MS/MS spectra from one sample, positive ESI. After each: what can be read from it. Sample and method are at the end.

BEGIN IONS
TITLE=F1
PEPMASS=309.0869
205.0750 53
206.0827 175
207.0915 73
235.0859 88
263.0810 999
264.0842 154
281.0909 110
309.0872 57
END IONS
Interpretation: [M+H]+ of C17H12N2O4, probably Flazin, O=C(O)c1cc2c([nH]c3ccccc32)c(-c2ccc(CO)o2)n1. Likely class: Harmala alkaloids. Retention time: 294 s.
Annotated peaks: 205.0750 C14H9N2+; 206.0827 C14H10N2+•; 207.0915 C14H11N2+; 235.0859 C15H11N2O+; 263.0810 C16H11N2O2+; 281.0909 C16H13N2O3+; 309.0872 C17H13N2O4+ (precursor)
Candidates for C17H12N2O4 [M+H]+, with the chance of each: Flazin, O=C(O)c1cc2c([nH]c3ccccc32)c(-c2ccc(CO)o2)n1, p=0.81; other, p=0.19

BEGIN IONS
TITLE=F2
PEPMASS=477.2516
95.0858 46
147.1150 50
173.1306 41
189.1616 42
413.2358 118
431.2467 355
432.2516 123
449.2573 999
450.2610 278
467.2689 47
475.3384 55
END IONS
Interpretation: Mass differences fit CO to 449.2573, CH2O2 to 431.2467, CH2O2 + H2O to 413.2358. Retention time: 368 s.

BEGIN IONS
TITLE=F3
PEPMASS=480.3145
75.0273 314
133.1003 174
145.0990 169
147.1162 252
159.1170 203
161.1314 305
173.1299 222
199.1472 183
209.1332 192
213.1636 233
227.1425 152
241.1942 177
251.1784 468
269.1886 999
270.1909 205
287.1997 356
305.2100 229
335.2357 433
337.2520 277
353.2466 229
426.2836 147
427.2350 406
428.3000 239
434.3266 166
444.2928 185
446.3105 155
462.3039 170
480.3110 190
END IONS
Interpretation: Tentative composition C27H46NO4S+. Retention time: 350 s.
Annotated peaks: 133.1003 C10H13+; 147.1162 C11H15+; 159.1170 C12H15+; 161.1314 C12H17+; 199.1472 C15H19+; 213.1636 C16H21+; 227.1425 C16H19O+; 241.1942 C18H25+; 251.1784 C19H23+; 269.1886 C19H25O+; 287.1997 C19H27O2+; 305.2100 C19H29O3+; 335.2357 C24H31O+; 337.2520 C24H33O+; 353.2466 C24H33O2+; 434.3266 C26H44NO4+; 444.2928 C27H42NO2S+; 462.3039 C27H44NO3S+; 480.3110 C27H46NO4S+ (precursor)
Candidates for C27H45NO4S [M+H]+, with the chance of each: CSCCNC(=O)C=CC(C)C1CCC2C3C(O)C(O)C4CC(O)CCC4(C)C3CCC12C (in silico), p=0.12; other, p=0.88

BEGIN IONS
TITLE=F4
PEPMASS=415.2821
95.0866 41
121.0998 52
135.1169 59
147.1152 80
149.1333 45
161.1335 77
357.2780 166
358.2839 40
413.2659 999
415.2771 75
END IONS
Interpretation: The ion is C24H40NaO4+. Retention time: 380 s.

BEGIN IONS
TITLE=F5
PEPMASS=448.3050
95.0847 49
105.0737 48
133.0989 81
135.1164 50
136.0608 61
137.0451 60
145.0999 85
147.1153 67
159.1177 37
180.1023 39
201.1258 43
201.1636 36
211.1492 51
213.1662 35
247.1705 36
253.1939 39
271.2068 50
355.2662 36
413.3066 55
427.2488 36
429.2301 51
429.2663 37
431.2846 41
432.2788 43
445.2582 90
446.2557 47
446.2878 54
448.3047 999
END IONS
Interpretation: Tentative composition C26H42NO5+. Retention time: 324 s.

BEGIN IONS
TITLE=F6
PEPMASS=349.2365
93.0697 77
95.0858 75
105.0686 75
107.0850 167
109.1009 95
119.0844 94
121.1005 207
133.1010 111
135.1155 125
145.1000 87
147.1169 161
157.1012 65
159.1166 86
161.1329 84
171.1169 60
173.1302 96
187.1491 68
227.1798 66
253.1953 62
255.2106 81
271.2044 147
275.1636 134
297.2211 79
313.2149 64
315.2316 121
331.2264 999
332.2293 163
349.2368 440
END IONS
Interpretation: The ion is C21H33O4+. This scan alone may not settle the call. Retention time: 367 s.
Annotated peaks: 93.0697 C7H9+; 95.0858 C7H11+; 105.0686 C8H9+; 107.0850 C8H11+; 109.1009 C8H13+; 119.0844 C9H11+; 121.1005 C9H13+; 133.1010 C10H13+; 135.1155 C10H15+; 145.1000 C11H13+; 147.1169 C11H15+; 157.1012 C12H13+; 159.1166 C12H15+; 171.1169 C13H15+; 227.1798 C17H23+; 253.1953 C19H25+; 255.2106 C19H27+; 271.2044 C19H27O+; 275.1636 C17H23O3+; 313.2149 C21H29O2+; 331.2264 C21H31O3+; 349.2368 C21H33O4+ (precursor)
Candidates for C21H32O4 [M+H]+, with the chance of each: CC(=O)C1(O)CCC2C3CCC4CC(O)CCC4(C)C3C(=O)CC21C, p=0.42; other, p=0.58

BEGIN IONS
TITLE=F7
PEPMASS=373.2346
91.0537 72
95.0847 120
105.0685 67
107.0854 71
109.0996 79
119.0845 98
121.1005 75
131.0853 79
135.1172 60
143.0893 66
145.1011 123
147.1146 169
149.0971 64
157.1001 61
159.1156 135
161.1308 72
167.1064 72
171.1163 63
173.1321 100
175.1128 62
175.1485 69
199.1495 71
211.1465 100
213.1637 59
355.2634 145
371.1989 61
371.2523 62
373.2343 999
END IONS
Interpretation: C21H34NaO4+; most likely C21H34O4 as [M+Na]+. No structure assigned. This scan alone may not settle the call. Retention time: 307 s.
Annotated peaks: 91.0537 C7H7+; 95.0847 C7H11+; 105.0685 C8H9+; 107.0854 C8H11+; 109.0996 C8H13+; 119.0845 C9H11+; 121.1005 C9H13+; 131.0853 C10H11+; 135.1172 C10H15+; 145.1011 C11H13+; 157.1001 C12H13+; 159.1156 C12H15+; 161.1308 C12H17+; 167.1064 C10H15O2+; 171.1163 C13H15+; 173.1321 C13H17+; 213.1637 C16H21+; 373.2343 C21H34NaO4+ (precursor)
Candidates for C21H34O4 [M+Na]+, with the chance of each: Tetrahydrocorticosterone, CC12CC(O)C3C(CCC4CC(O)CCC43C)C1CCC2C(=O)CO, p=0.18; other, p=0.82

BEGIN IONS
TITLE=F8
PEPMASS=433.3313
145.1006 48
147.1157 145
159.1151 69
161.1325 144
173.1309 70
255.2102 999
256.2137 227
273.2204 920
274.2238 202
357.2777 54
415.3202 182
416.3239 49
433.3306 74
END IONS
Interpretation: [M+H]+ of C27H44O4; a weak lead is Barbourgenin, CC1C2C(CC3C4CCC5CC(O)CCC5(C)C4CCC32C)OC12CCC(CO)CO2 or something close to it. Retention time: 459 s.
Annotated peaks: 145.1006 C11H13+; 147.1157 C11H15+; 159.1151 C12H15+; 161.1325 C12H17+; 173.1309 C13H17+; 255.2102 C19H27+; 273.2204 C19H29O+; 357.2777 C24H37O2+; 415.3202 C27H43O3+; 433.3306 C27H45O4+ (precursor)

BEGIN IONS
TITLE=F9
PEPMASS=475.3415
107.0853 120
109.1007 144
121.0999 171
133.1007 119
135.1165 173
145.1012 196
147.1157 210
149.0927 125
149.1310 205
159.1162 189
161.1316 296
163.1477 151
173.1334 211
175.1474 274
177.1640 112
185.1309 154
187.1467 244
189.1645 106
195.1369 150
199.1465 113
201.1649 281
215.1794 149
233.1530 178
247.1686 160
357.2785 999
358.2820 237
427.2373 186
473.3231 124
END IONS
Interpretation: C29H47O5+; most likely C29H46O5 as [M+H]+. No structure assigned. Retention time: 358 s.
Annotated peaks: 107.0853 C8H11+; 109.1007 C8H13+; 121.0999 C9H13+; 133.1007 C10H13+; 135.1165 C10H15+; 145.1012 C11H13+; 147.1157 C11H15+; 149.1310 C11H17+; 159.1162 C12H15+; 161.1316 C12H17+; 163.1477 C12H19+; 175.1474 C13H19+; 177.1640 C13H21+; 185.1309 C14H17+; 187.1467 C14H19+; 195.1369 C12H19O2+; 199.1465 C15H19+; 215.1794 C16H23+; 233.1530 C15H21O2+; 247.1686 C16H23O2+; 357.2785 C24H37O2+

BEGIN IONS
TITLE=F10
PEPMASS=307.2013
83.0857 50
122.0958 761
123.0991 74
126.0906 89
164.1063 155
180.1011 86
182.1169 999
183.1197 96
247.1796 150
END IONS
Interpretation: Tentative composition C17H27N2O3+. Retention time: 310 s.
Annotated peaks: 83.0857 C6H11+; 122.0958 C8H12N+; 126.0906 C7H12NO+; 164.1063 C10H14NO+; 180.1011 C10H14NO2+; 182.1169 C10H16NO2+; 247.1796 C15H23N2O+

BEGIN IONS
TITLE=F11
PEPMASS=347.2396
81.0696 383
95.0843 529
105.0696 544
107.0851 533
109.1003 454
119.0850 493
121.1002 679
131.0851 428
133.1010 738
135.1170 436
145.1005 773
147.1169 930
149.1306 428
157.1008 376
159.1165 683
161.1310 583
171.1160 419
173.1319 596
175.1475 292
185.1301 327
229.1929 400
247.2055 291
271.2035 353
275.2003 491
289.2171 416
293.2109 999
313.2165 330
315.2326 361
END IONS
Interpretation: C18H35O6+; most likely C18H34O6 as [M+H]+. No structure assigned. This scan alone may not settle the call. Retention time: 319 s.
Annotated peaks: 81.0696 C6H9+; 95.0843 C7H11+; 105.0696 C8H9+; 107.0851 C8H11+; 109.1003 C8H13+; 119.0850 C9H11+; 121.1002 C9H13+; 131.0851 C10H11+; 133.1010 C10H13+; 135.1170 C10H15+; 145.1005 C11H13+; 147.1169 C11H15+; 157.1008 C12H13+; 159.1165 C12H15+; 161.1310 C12H17+; 171.1160 C13H15+; 173.1319 C13H17+; 175.1475 C13H19+; 229.1929 C17H25+; 247.2055 C17H27O+; 275.2003 C18H27O2+; 293.2109 C18H29O3+
Candidates for C18H34O6 [M+H]+, with the chance of each: Phloionic acid, O=C(O)CCCCCCCC(O)C(O)CCCCCCCC(=O)O, p=0.30; 13-(2,3-dihydroxycyclopentyl)-6,7-dihydroxytridecanoic acid, O=C(O)CCCCC(O)C(O)CCCCCCC1CCC(O)C1O, p=0.04; other, p=0.66

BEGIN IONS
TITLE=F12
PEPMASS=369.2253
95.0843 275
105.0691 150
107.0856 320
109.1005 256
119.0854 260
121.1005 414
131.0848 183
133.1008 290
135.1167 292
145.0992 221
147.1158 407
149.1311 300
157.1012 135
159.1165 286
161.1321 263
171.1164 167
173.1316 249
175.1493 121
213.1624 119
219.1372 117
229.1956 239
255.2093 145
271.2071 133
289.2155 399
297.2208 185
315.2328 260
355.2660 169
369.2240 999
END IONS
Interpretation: Tentative composition C18H34NaO6+. Another ion of the same compound would help confirm this. Retention time: 319 s.
Annotated peaks: 95.0843 C7H11+; 105.0691 C8H9+; 107.0856 C8H11+; 109.1005 C8H13+; 119.0854 C9H11+; 121.1005 C9H13+; 131.0848 C10H11+; 133.1008 C10H13+; 135.1167 C10H15+; 147.1158 C11H15+; 149.1311 C11H17+; 157.1012 C12H13+; 159.1165 C12H15+; 161.1321 C12H17+; 171.1164 C13H15+; 173.1316 C13H17+; 213.1624 C16H21+; 229.1956 C17H25+; 369.2240 C18H34NaO6+ (precursor)

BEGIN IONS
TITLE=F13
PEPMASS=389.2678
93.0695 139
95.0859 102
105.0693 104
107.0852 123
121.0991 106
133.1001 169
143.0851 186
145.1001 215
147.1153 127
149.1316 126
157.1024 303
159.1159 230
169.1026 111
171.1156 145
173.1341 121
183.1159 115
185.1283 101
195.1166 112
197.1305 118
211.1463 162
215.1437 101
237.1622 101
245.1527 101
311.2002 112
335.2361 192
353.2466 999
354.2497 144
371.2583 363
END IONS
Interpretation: [M+H-2H2O]+ of C24H40O6; probably CC(CCC(=O)O)C1CCC2C3C(O)C(O)C4CC(O)CCC4(C)C3CC(O)C12C or a near isomer. Likely class: Steroids and steroid derivatives. Retention time: 301 s.
Annotated peaks: 93.0695 C7H9+; 95.0859 C7H11+; 105.0693 C8H9+; 107.0852 C8H11+; 133.1001 C10H13+; 143.0851 C11H11+; 145.1001 C11H13+; 147.1153 C11H15+; 149.1316 C11H17+; 159.1159 C12H15+; 171.1156 C13H15+; 183.1159 C14H15+; 195.1166 C15H15+; 197.1305 C15H17+; 211.1463 C16H19+; 245.1527 C16H21O2+; 311.2002 C21H27O2+; 335.2361 C24H31O+; 353.2466 C24H33O2+; 371.2583 C24H35O3+
Candidates, with the chance of each: 3beta,7alpha,12alpha-Trihydroxychol-5-en-24-oic Acid, CC(CCC(=O)O)C1CCC2C3C(O)C=C4CC(O)CCC4(C)C3CC(O)C12C as [M+H-H2O]+, p=0.11; CC(CCC(=O)O)C1CCC2C3C(O)C(O)C4CC(O)CCC4(C)C3CC(O)C12C as [M+H-2H2O]+, p=0.05; CC(CCC(=O)O)C1CCC2C3C(=O)C(O)C4CC(O)CCC4(C)C3CCC12C as [M+H-H2O]+, p=0.04; other, p=0.80

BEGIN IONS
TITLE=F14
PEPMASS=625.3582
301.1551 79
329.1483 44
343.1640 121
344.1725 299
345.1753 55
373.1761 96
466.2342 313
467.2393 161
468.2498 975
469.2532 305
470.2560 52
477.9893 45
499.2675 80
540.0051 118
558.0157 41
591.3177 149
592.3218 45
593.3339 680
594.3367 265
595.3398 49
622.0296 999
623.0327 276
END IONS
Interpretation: C34H49N4O7+; most likely C34H48N4O7 as [M+H]+. No structure assigned. Retention time: 292 s.
Annotated peaks: 301.1551 C17H21N2O3+; 329.1483 C18H21N2O4+; 343.1640 C19H23N2O4+; 344.1725 C22H22N3O+; 467.2393 C28H35O6+; 499.2675 C29H39O7+; 591.3177 C33H43N4O6+; 593.3339 C33H45N4O6+

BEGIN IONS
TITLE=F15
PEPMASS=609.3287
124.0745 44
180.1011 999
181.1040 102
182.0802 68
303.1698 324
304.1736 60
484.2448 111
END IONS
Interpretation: C33H45N4O7+; most likely C33H44N4O7 as [M+H]+. No structure assigned. Likely class: Tetrapyrroles and derivatives. Retention time: 317 s.
Annotated peaks: 124.0745 C7H10NO+; 180.1011 C10H14NO2+; 182.0802 C9H12NO3+; 303.1698 C17H23N2O3+
Candidates for C33H44N4O7 [M+H]+, with the chance of each: CCC1=C(C)C(Cc2[nH]c(Cc3[nH]c(CC4NC(=O)C(C)=C4CCO)c(C)c3CCC(=O)O)c(CCC(=O)O)c2C)NC1=O, p=0.30; CC=C1C(=O)NC(Cc2[nH]c(Cc3[nH]c(=CC4NC(=O)C(C)C4CC)c(=CO)c3CCC(=O)O)c(CCC(=O)O)c2C)C1C, p=0.04; CCC1C(=O)NC(Cc2[nH]c(Cc3[nH]c(C=C4NC(=O)C(C)C4CC)c(C)c3CCC(=O)O)c(CCC(=O)O)c2C)C1=CO, p=0.04; other, p=0.62

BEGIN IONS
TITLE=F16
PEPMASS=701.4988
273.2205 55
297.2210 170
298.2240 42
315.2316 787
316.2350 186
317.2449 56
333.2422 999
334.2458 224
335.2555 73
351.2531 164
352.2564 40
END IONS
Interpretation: Tentative composition C42H69O8+. Retention time: 361 s.
Annotated peaks: 273.2205 C19H29O+; 297.2210 C21H29O+; 315.2316 C21H31O2+; 317.2449 C21H33O2+; 333.2422 C21H33O3+; 335.2555 C21H35O3+; 351.2531 C21H35O4+

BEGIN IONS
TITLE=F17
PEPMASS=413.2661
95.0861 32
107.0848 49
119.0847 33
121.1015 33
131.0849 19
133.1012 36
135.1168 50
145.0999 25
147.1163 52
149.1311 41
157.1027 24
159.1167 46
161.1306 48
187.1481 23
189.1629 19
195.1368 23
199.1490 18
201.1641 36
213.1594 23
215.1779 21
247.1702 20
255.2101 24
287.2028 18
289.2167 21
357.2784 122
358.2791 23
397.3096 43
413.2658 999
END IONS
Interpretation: C24H38NaO4+; most likely C24H38O4 as [M+Na]+. No structure assigned. Likely class: Steroids and steroid derivatives. Retention time: 382 s.
Annotated peaks: 95.0861 C7H11+; 107.0848 C8H11+; 119.0847 C9H11+; 121.1015 C9H13+; 131.0849 C10H11+; 133.1012 C10H13+; 135.1168 C10H15+; 145.0999 C11H13+; 147.1163 C11H15+; 149.1311 C11H17+; 159.1167 C12H15+; 187.1481 C14H19+; 189.1629 C14H21+; 195.1368 C12H19O2+; 201.1641 C15H21+; 215.1779 C16H23+; 255.2101 C19H27+; 289.2167 C19H29O2+; 413.2658 C24H38NaO4+ (precursor)
Candidates for C24H38O4 [M+Na]+, with the chance of each: 3alpha,12beta-Dihydroxy-5beta-chol-9(11)-en-24-oic Acid, CC(CCC(=O)O)C1CCC2C3CCC4CC(O)CCC4(C)C3=CC(O)C12C, p=0.15; 7alpha-hydroxy-3-oxo-5beta-cholan-24-oate, CC(CCC(=O)O)C1CCC2C3C(O)CC4CC(=O)CCC4(C)C3CCC12C, p=0.09; 3beta,6beta-Dihydroxychol-4-en-24-oic Acid, CC(CCC(=O)O)C1CCC2C3CC(O)C4=CC(O)CCC4(C)C3CCC12C, p=0.04; other, p=0.72

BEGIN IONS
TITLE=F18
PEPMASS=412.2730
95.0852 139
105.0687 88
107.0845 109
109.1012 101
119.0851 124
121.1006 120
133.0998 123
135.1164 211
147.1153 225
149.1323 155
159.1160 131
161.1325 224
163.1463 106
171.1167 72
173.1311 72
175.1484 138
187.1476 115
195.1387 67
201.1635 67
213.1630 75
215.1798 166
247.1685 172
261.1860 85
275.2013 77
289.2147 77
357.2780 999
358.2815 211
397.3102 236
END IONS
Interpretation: By mass alone: 173.1311 C13H17+, 171.1167 C13H15+, 161.1325 C12H17+, 159.1160 C12H15+, 149.1323 C11H17+, 135.1164 C10H15+, 133.0998 C10H13+, 121.1006 C9H13+, 119.0851 C9H11+, 109.1012 C8H13+, 107.0845 C8H11+, 105.0687 C8H9+, 95.0852 C7H11+. Retention time: 403 s.

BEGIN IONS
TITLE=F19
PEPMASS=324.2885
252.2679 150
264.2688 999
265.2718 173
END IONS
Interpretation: Probably Cer 20:1;O2, C20H39NO3, as [M+H-H2O]+. Retention time: 457 s.
Annotated peaks: 252.2679 C17H34N+; 264.2688 C18H34N+

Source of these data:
Sample origin: Rattus norvegicus
MS platform: impact
Study design: Untargeted LC-MS/MS metabolomics of rat cecal contents arranged in a 96-deep-well plate, with blank wells interleaved between samples.
Preparation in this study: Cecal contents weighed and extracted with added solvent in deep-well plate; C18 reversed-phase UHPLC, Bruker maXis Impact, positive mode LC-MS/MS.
Run details: material: cecal content; method: C18 reversed-phase UHPLC, positive mode, Bruker maXis Impact
MassIVE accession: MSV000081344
